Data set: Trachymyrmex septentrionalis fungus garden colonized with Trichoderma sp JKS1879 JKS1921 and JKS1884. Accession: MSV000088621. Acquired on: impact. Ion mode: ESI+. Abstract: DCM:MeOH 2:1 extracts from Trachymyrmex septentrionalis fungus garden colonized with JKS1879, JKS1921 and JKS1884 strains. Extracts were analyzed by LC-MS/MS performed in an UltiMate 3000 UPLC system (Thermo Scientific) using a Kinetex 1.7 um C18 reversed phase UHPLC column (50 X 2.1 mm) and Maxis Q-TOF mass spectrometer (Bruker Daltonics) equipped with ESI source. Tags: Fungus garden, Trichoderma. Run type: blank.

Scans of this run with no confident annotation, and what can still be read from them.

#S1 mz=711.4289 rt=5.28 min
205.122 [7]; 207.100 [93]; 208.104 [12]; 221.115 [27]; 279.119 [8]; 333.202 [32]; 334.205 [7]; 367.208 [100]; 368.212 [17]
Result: Best ion formula, uncertain: C36H64NaO12+. Estimated probability 0.63.
Peak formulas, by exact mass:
- 279.119 = C22H15+
- 221.115 = C11H18NaO3+
- 207.100 = C10H16NaO3+

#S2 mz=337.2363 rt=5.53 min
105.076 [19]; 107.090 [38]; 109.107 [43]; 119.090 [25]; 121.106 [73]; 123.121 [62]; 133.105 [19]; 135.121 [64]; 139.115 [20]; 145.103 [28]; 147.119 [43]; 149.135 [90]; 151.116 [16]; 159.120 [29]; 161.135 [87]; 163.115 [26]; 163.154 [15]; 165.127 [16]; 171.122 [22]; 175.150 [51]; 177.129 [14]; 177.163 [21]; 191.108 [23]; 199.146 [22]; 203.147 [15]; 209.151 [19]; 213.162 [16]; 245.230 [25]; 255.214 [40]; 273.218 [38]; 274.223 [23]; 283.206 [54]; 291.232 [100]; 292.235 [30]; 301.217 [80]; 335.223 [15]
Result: Neutral losses: 2 H2O to 301.217, CH2O2 to 291.232, 3 H2O to 283.206.

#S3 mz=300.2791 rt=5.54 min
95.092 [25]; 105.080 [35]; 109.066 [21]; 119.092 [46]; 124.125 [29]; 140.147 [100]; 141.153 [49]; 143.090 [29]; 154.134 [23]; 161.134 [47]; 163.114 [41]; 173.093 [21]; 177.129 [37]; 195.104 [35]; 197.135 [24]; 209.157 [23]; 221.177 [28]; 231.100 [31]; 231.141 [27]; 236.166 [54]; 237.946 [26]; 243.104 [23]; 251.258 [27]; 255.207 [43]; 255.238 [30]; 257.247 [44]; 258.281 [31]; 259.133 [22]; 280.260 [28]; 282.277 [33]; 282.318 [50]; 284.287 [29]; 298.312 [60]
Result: No annotation.

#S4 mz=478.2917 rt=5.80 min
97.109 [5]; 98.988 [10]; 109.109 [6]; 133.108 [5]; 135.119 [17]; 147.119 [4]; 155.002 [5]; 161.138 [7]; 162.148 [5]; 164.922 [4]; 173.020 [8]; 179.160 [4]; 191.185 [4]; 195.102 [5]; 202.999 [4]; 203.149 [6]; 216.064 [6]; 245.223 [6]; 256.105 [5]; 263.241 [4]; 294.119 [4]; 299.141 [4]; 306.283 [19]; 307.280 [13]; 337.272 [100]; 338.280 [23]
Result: Composition C23H45NO7P+; not identified further.

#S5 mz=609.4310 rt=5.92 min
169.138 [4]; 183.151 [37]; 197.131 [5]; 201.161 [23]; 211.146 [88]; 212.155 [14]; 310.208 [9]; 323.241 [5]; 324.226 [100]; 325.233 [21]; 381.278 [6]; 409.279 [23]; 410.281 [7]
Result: Likely formula C31H56N6O6 ([M+H]+, ion C31H57N6O6+). Estimated probability 0.81.
Ranked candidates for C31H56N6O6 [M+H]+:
- 0.12 CCC(C)C(NC(=O)C1CCCN1)C(=O)NC(CC(C)C)C(=O)NC(C)(C)C(=O)N1CCCC1C(=O)NC(CO)C(C)C
- 0.88 other
Peak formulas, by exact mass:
- 409.279 = C16H37N6O6+
- 381.278 = C21H37N2O4+
- 324.226 = C12H30N5O5+
- 323.241 = C12H31N6O4+
- 211.146 = C11H19N2O2+
- 201.161 = C10H21N2O2+
- 197.131 = C10H17N2O2+
- 183.151 = C10H19N2O+

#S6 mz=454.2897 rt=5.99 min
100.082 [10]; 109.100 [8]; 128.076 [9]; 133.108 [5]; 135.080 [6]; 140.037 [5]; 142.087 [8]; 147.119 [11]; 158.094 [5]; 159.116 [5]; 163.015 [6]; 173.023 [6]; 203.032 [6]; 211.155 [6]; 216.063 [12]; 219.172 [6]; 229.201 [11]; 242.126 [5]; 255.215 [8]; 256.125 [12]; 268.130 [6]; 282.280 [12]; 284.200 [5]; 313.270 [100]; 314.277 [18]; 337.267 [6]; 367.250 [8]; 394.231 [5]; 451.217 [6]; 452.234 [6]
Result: Composition C21H45NO7P+; not identified further. A better scan would help confirm this.

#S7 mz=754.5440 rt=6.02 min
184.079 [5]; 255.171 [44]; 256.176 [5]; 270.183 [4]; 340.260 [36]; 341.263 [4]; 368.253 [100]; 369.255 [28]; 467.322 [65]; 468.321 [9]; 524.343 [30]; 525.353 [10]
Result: [M+H]+ of C38H71N7O8; a weak lead is Hypocrin NPDG C, CCCCCCCC(=O)NC(C)(C)C(=O)NCC(=O)NC(CC(C)C)C(=O)NC(C)(C)C(=O)NCC(=O)NC(C(=O)NC(CO)CC(C)C)C(C)CC or something close to it. Likely class: Polypeptides. Estimated probability 0.52.
Peak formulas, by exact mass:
- 524.343 = C21H46N7O8+
- 468.321 = C23H42N5O5+
- 368.253 = C14H34N5O6+
- 270.183 = C13H24N3O3+
- 255.171 = C13H23N2O3+

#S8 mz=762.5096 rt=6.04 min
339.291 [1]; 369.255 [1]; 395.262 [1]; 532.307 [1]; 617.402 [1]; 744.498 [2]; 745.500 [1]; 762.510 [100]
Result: [M+Na]+ of C37H69N7O8; a weak lead is Hypocrin NPDG A, CCCCCCCC(=O)NC(C)(C)C(=O)NCC(=O)NC(C(=O)NC(C)(C)C(=O)NCC(=O)NC(C(=O)NC(CO)CC(C)C)C(C)CC)C(C)C or something close to it. Likely class: Polypeptides. Another ion of the same compound would help confirm this. Estimated probability 0.51.
Peak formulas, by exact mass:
- 762.510 = C37H69N7NaO8+ precursor
- 744.498 = C37H67N7NaO7+ loss of H2O
- 532.307 = C20H43N7NaO8+

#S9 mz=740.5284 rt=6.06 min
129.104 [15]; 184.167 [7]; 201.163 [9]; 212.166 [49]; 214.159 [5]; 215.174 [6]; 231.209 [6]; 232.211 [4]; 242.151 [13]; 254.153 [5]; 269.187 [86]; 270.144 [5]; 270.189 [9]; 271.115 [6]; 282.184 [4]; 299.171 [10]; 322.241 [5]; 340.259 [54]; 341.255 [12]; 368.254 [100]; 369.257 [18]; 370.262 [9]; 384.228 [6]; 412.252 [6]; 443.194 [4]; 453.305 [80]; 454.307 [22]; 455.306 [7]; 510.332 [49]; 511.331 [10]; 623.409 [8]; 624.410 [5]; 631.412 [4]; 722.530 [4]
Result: [M+H]+ of C37H69N7O8; a weak lead is Hypocrin NPDG A, CCCCCCCC(=O)NC(C)(C)C(=O)NCC(=O)NC(C(=O)NC(C)(C)C(=O)NCC(=O)NC(C(=O)NC(CO)CC(C)C)C(C)CC)C(C)C or something close to it. Likely class: Polypeptides. Estimated probability 0.52.
Ranked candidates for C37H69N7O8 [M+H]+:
- 0.33 Hypocrin NPDG A, CCCCCCCC(=O)NC(C)(C)C(=O)NCC(=O)NC(C(=O)NC(C)(C)C(=O)NCC(=O)NC(C(=O)NC(CO)CC(C)C)C(C)CC)C(C)C
- 0.67 other
Peak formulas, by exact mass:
- 624.410 = C30H54N7O7+ loss of C7H16O
- 623.409 = C32H55N4O8+ loss of C5H15N3
- 510.332 = C25H44N5O6+
- 455.306 = C25H43O7+
- 453.305 = C18H41N6O7+
- 443.194 = C17H27N6O8+
- 412.252 = C14H34N7O7+
- 341.255 = C17H33N4O3+
- 322.241 = C19H32NO3+
- 269.187 = C14H25N2O3+
- 242.151 = C11H20N3O3+
- 231.209 = C12H27N2O2+
- 214.159 = C15H20N+
- 212.166 = C12H22NO2+

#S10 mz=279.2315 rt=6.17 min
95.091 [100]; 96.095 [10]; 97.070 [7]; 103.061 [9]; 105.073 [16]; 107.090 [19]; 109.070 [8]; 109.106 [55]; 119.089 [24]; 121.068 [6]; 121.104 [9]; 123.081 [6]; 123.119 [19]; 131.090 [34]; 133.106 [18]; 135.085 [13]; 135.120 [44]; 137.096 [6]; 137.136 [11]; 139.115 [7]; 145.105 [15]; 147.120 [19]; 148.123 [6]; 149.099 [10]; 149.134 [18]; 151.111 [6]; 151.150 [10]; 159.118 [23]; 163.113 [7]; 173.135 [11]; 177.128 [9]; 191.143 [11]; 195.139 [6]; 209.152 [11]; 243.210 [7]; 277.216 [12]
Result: Composition C18H31O2+; not identified further. A better scan would help confirm this. Much of the strong signal is not assigned to this ion.

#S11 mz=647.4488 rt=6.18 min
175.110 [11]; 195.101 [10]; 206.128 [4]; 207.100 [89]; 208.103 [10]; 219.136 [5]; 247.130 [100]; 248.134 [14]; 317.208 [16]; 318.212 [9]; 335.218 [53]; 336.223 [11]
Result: Best ion formula, uncertain: C36H64NaO8+. Estimated probability 0.59.
Peak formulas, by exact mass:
- 247.130 = C13H20NaO3+
- 219.136 = C12H20NaO2+
- 207.100 = C10H16NaO3+
- 195.101 = C9H16NaO3+
- 175.110 = C10H16NaO+

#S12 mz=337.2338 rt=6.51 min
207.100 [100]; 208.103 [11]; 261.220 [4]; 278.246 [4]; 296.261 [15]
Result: [M+Na]+ of C18H34O4; best candidate, uncertain: Dibutyl sebacate, CCCCOC(=O)CCCCCCCCC(=O)OCCCC. A better scan would help confirm this. Estimated probability 0.54.
Ranked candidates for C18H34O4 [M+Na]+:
- 0.54 Dibutyl sebacate, CCCCOC(=O)CCCCCCCCC(=O)OCCCC
- 0.46 other
Peak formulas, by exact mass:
- 261.220 = C16H30NaO+ loss of C2H4O3
- 207.100 = C10H16NaO3+ loss of C8H18O

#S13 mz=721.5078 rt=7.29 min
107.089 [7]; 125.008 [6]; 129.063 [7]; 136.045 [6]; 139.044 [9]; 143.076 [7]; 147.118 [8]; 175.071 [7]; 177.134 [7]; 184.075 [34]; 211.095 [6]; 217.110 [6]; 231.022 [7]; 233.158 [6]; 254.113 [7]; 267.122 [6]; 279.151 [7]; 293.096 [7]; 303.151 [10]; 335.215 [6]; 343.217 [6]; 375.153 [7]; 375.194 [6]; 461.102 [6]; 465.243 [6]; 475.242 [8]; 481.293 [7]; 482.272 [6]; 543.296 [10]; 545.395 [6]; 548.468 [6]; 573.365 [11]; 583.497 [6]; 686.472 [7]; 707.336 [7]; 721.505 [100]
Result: Neutral losses: H2O + NH3 to 686.472. Small ions: 147.118 C11H15+.

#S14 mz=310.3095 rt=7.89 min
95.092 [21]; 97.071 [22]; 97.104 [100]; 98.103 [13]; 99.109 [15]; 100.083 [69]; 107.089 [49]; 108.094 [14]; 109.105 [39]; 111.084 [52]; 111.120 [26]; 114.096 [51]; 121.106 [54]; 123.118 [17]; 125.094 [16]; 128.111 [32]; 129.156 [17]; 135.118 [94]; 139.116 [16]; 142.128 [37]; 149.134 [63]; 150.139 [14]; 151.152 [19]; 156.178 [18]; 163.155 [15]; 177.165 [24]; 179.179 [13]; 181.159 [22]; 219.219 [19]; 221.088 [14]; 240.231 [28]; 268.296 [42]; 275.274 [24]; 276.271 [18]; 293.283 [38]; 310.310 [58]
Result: Composition C20H40NO+; not identified further. Much of the strong signal is not assigned to this ion.

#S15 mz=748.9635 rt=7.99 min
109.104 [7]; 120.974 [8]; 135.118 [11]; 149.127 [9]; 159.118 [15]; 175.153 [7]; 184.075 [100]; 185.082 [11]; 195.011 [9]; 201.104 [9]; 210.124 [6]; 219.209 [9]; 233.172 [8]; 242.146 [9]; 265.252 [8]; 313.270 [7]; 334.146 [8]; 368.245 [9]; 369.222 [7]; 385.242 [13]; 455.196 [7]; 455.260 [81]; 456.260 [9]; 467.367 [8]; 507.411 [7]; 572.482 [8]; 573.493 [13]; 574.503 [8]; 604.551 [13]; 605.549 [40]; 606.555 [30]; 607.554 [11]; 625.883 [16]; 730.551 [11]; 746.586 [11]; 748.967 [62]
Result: Small ions: 159.118 C12H15+, 135.118 C10H15+.

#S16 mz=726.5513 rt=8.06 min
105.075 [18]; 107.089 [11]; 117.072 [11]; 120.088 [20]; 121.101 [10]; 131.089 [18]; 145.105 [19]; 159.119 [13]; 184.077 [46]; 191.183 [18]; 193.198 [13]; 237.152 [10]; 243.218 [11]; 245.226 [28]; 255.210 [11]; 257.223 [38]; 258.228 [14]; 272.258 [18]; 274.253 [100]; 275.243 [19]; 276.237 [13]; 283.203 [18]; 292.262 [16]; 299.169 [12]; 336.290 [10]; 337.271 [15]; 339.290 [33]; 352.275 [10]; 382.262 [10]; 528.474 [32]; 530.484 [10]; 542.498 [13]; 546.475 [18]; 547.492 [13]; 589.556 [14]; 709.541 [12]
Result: Small ions: 159.119 C12H15+, 117.072 C9H9+.
